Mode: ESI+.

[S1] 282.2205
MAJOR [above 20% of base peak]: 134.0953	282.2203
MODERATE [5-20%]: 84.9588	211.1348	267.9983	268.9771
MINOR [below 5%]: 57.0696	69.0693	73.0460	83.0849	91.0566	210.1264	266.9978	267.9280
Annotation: Ion formula C20H28N+; adduct and structure open. Retention time: 20.8 min.

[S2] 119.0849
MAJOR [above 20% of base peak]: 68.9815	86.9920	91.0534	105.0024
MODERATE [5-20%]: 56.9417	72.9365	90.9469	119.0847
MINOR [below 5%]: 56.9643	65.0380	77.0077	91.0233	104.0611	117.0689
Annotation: Ion formula C9H11+; adduct and structure open. Possibly formed in the source. Some main peaks are unassigned, so the spectrum may be mixed. Retention time: 20.8 min.

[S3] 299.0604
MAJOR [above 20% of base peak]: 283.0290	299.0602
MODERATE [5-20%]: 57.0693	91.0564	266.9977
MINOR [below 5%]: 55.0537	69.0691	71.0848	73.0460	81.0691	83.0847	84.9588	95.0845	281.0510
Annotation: Low-mass fragments fit 95.0845 C7H11+, 83.0847 C6H11+, 81.0691 C6H9+, 71.0848 C5H11+, 69.0691 C5H9+, 57.0693 C4H9+, 55.0537 C4H7+. No confident formula. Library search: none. Retention time: 20.8 min.

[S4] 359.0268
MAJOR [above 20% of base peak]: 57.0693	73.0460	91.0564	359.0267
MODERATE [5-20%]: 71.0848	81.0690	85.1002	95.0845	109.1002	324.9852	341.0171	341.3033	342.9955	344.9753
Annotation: Low-mass fragments fit 109.1002 C8H13+, 95.0845 C7H11+, 85.1002 C6H13+, 81.0690 C6H9+, 71.0848 C5H11+, 57.0693 C4H9+. No confident formula. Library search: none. Retention time: 20.8 min.

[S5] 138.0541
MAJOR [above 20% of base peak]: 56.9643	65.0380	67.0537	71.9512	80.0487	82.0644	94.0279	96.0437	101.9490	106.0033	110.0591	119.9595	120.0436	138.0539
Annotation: Ion formula C7H8NO2+; adduct and structure open. Confidence 1.00. Retention time: 20.8 min.
Annotated peaks: 138.0539 C7H8NO2+ (precursor); 120.0436 C7H6NO+; 110.0591 C6H8NO+; 96.0437 C5H6NO+; 94.0279 C5H4NO+; 82.0644 C5H8N+; 80.0487 C5H6N+; 67.0537 C5H7+; 65.0380 C5H5+

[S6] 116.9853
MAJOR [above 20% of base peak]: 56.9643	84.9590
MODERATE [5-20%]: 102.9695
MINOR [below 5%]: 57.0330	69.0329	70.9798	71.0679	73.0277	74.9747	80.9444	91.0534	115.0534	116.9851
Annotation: Likely inorganic or metal-containing ion. Confidence 0.80. Retention time: 20.8 min.

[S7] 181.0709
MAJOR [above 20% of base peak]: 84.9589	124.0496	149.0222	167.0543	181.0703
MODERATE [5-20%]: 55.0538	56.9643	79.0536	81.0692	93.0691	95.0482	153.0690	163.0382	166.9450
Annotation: C7H9N4O2+; most likely C7H8N4O2 as [M+H]+. No structure assigned. Likely class: Imidazopyrimidines. Confidence 0.73. Retention time: 20.8 min.
Annotated peaks: 181.0703 C7H9N4O2+ (precursor); 167.0543 C6H7N4O2+; 124.0496 C5H6N3O+; 55.0538 C4H7+
Chance of each structure for C7H8N4O2 [M+H]+: Paraxanthine, Cn1c(O)nc2ncn(C)c2c1=O 22%; Theophylline, Cn1c(=O)c2[nH]cnc2n(C)c1=O 15%; Theobromine, Cn1cnc2c1c(=O)[nH]c(=O)n2C 5%; none of these 58%

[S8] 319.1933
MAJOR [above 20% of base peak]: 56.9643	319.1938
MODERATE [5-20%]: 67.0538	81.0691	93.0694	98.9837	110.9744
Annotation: Low-mass fragments fit 93.0694 C7H9+, 81.0691 C6H9+, 67.0538 C5H7+. No confident formula. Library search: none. Retention time: 20.8 min.

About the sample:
Sample origin: Homo sapiens
Mass spectrometer: Orbitrap Fusion Lumos
Preparation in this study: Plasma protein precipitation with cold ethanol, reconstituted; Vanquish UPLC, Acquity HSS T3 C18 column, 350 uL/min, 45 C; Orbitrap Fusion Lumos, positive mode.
Extract: cold ethanol protein precipitation
Material: plasma (NIST RM 8231 suite)
Method: C18 HSS T3, positive mode
Group: suite 1 material B
Project: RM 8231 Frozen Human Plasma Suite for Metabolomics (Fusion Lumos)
